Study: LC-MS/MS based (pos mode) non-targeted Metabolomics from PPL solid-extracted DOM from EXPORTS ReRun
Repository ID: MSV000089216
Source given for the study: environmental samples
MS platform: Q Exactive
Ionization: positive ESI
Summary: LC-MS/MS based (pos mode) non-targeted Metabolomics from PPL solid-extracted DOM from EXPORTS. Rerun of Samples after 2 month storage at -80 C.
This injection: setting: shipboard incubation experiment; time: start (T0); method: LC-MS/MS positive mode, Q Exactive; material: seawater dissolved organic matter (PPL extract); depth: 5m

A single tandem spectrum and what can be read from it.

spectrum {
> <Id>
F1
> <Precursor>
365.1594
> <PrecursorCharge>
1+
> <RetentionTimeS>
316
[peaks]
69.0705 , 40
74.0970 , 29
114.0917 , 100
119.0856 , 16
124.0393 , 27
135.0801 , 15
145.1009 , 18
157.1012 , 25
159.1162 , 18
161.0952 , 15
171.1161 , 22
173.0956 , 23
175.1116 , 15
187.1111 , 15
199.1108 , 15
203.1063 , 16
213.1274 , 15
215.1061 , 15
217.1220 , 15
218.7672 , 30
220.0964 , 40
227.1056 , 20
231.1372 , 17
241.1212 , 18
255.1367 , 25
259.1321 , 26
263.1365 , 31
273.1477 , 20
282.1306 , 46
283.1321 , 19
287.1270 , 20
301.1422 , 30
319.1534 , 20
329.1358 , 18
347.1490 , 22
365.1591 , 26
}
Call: Composition C19H25O7+; not identified further. A better scan would help confirm this.
